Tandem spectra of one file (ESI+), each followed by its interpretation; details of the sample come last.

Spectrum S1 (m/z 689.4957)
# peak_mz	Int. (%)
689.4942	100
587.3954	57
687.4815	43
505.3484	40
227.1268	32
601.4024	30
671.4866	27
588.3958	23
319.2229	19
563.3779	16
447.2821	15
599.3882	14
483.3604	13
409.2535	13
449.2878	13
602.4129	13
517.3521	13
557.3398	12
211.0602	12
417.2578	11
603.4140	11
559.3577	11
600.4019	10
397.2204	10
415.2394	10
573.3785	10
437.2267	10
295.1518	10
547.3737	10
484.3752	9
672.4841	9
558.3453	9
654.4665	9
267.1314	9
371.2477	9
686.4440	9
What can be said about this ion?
Mass differences fit H2O to 671.4866. Observed at 545 s.

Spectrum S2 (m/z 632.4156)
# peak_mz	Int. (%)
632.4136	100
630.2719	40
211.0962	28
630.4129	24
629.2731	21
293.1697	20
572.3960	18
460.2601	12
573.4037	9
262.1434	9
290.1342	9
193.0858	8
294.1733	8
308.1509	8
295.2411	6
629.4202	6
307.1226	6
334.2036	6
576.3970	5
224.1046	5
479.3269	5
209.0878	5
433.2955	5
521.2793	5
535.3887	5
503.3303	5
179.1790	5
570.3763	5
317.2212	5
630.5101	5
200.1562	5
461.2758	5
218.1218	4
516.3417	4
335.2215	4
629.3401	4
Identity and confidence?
Tentative composition C36H58NO8+. A better scan would help confirm this. Observed at 541 s.

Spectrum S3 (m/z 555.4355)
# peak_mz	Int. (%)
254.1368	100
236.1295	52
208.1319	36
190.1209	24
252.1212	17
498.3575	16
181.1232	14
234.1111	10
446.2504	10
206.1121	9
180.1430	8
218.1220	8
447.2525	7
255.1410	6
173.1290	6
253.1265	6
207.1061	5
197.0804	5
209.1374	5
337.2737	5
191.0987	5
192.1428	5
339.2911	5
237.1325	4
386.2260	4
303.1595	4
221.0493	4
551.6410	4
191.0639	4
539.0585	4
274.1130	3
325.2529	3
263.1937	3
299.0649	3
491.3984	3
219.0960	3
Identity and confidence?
Tentative composition C31H59N2O6+. Another ion of the same compound would help confirm this. Observed at 554 s.

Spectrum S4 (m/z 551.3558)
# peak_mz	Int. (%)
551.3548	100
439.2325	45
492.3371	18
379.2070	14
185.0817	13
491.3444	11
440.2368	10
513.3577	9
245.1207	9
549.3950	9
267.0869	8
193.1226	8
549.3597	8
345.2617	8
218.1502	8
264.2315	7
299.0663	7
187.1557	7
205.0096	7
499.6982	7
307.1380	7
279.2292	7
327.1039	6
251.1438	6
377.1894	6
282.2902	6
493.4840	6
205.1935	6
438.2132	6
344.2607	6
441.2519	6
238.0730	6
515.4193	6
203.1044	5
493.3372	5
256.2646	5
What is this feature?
Tentative composition C29H52NaO8+. A better scan would help confirm this. Observed at 534 s.

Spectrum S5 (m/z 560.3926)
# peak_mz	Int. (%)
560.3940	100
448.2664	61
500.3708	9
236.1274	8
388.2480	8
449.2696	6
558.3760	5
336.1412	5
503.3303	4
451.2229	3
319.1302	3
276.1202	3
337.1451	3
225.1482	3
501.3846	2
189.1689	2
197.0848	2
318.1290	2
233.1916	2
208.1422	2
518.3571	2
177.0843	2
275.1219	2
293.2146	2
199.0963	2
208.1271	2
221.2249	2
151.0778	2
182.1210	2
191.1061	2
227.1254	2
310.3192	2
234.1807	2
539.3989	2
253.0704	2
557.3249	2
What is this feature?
Likely formula C31H55NO6 ([M+Na]+, ion C31H55NNaO6+). A better scan would help confirm this. Observed at 549 s.
Peak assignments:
  560.3940 C31H55NNaO6+ (precursor)
  500.3708 C29H51NNaO4+ (loss of C2H4O2)
  448.2664 C23H39NNaO6+ (loss of C8H16)
  336.1412 C15H23NNaO6+
  276.1202 C13H19NNaO4+
  236.1274 C13H18NO3+
  225.1482 C13H21O3+

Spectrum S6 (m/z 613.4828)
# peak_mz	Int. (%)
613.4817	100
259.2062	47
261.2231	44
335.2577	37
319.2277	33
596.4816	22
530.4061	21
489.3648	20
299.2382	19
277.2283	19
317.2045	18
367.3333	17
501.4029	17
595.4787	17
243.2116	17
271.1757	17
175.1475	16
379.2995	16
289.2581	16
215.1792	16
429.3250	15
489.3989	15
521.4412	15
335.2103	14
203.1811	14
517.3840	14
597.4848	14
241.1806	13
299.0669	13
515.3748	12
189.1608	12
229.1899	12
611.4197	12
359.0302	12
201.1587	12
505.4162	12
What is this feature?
Likely formula C39H64O5 ([M+H]+, ion C39H65O5+). Observed at 549 s.

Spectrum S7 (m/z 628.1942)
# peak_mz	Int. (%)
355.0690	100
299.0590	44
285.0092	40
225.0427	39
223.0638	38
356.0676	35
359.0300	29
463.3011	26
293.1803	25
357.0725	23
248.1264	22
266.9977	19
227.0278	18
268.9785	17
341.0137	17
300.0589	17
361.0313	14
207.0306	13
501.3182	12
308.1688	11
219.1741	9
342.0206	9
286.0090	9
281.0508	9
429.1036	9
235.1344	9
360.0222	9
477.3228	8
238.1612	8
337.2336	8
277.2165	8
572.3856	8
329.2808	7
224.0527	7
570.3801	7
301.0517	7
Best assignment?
Reads as siloxane background ion. Observed at 547 s.

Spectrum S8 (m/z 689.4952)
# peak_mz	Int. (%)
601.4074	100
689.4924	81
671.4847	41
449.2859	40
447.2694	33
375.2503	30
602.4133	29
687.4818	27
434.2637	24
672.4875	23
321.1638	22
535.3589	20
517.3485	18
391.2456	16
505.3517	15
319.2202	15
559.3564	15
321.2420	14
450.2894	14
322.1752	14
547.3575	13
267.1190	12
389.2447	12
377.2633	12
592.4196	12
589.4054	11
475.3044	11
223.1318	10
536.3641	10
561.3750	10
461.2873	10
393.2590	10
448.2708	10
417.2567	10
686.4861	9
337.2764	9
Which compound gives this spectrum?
Mass differences fit H2O to 671.4847. Observed at 547 s.

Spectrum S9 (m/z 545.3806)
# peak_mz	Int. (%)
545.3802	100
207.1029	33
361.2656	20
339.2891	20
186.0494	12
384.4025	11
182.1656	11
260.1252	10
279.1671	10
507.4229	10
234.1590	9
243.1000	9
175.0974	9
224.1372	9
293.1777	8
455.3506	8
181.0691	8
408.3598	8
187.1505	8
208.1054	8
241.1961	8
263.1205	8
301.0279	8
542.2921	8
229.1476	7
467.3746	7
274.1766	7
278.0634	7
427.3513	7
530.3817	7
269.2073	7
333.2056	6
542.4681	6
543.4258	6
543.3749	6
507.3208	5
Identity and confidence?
Tentative composition C31H54NaO6+. Another ion of the same compound would help confirm this. Observed at 552 s.

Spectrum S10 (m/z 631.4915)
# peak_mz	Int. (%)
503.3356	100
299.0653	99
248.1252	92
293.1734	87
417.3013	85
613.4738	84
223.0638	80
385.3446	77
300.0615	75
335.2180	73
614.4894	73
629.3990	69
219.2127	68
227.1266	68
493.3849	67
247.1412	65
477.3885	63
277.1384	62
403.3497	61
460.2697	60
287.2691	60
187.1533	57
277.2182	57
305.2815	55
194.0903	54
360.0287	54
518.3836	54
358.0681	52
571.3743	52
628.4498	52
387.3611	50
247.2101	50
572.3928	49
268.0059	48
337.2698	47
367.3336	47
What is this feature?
Tentative composition C39H67O6+. Another ion of the same compound would help confirm this. Some main peaks are unassigned, so the spectrum may be mixed. Observed at 549 s.

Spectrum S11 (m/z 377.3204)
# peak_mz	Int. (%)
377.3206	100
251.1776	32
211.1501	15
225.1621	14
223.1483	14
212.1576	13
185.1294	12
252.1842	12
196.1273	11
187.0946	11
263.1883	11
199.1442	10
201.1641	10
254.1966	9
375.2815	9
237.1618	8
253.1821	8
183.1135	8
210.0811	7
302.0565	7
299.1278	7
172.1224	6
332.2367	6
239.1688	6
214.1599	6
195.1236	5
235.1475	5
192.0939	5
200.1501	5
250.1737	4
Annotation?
Tentative composition C28H41+. Observed at 535 s.

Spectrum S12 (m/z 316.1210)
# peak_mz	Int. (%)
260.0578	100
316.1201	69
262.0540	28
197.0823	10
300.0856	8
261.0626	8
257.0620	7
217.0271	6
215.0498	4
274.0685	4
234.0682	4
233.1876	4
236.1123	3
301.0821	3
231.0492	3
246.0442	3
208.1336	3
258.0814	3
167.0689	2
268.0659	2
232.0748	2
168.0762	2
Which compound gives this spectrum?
[M+H]+ of C17H18ClN3O; best candidate, uncertain: Bumetrizole, Cc1cc(-n2nc3ccc(Cl)cc3n2)c(O)c(C(C)(C)C)c1. A better scan would help confirm this. Observed at 542 s.
Possible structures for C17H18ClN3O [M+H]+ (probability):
  Bumetrizole, Cc1cc(-n2nc3ccc(Cl)cc3n2)c(O)c(C(C)(C)C)c1 (58%)
  something else (42%)
Peak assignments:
  316.1201 C17H19ClN3O+ (precursor)
  260.0578 C13H11ClN3O+ (loss of C4H8)

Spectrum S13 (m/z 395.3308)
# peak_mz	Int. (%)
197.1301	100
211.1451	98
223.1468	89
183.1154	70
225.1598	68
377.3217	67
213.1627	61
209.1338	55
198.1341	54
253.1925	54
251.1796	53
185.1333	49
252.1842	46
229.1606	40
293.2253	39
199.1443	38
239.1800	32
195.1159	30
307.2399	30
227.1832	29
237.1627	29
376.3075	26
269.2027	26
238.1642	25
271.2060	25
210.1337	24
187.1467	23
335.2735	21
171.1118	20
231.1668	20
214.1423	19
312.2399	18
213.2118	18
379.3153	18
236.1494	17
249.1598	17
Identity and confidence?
Tentative composition C28H43O+. Some main peaks are unassigned, so the spectrum may be mixed. Observed at 535 s.

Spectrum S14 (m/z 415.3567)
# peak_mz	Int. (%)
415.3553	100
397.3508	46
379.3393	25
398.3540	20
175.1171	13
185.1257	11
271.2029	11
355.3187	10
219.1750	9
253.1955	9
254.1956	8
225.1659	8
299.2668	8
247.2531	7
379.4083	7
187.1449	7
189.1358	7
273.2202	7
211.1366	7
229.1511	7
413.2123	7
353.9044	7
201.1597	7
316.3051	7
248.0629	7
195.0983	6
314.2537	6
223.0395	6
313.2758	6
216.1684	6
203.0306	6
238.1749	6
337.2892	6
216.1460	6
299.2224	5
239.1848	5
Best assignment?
Tentative composition C28H47O2+. Observed at 553 s.

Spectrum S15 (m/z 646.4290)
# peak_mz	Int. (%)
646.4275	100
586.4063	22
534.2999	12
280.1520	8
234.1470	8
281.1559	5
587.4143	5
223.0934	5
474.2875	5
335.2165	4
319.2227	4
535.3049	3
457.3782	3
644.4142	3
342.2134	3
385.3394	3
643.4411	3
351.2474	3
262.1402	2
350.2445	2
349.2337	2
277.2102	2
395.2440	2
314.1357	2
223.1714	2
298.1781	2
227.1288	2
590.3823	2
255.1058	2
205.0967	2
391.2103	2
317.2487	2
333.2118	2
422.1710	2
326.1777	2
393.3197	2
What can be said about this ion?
Tentative composition C35H61NNaO8+. Observed at 548 s.
Peak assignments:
  646.4275 C35H61NNaO8+ (precursor)
  587.4143 C33H58NNaO6+•
  586.4063 C33H57NNaO6+ (loss of C2H4O2)
  395.2440 C22H35O6+
  393.3197 C21H45O6+
  350.2445 C22H33NNaO+
  349.2337 C19H34NaO4+
  342.2134 C14H32NO8+
  319.2227 C18H32NaO3+
  317.2487 C21H33O2+
  314.1357 C16H21NNaO4+
  298.1781 C17H25NNaO2+
  280.1520 C13H23NNaO4+
  262.1402 C13H21NNaO3+
  234.1470 C12H21NNaO2+
  223.0934 C10H16NaO4+

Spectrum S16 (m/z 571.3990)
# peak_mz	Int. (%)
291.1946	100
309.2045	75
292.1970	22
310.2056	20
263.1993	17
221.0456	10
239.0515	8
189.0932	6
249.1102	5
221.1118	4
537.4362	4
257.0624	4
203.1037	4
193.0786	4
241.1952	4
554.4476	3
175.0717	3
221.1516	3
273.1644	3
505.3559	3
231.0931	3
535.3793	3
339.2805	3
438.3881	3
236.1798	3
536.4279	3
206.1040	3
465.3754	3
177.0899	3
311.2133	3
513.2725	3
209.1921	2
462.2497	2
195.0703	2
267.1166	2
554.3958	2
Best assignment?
Likely formula C35H54O6 ([M+H]+, ion C35H55O6+). Class: Benzene and substituted derivatives. Observed at 542 s.
Peak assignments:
  309.2045 C18H29O4+
  291.1946 C18H27O3+
  263.1993 C17H27O2+

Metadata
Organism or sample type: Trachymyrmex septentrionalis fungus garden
MS platform: maXis
Study design: Fungus garden samples from the ant Trachymyrmex septentrionalis were collected at several sites and extracted for untargeted LC-MS/MS. The data serve as a test set for the Network Annotation Propagation tool, with no experimental comparison.
Run details: material: fungus garden; extract: dichloromethane/methanol; method: C18 reversed phase, ESI, maXis Q-TOF
Title: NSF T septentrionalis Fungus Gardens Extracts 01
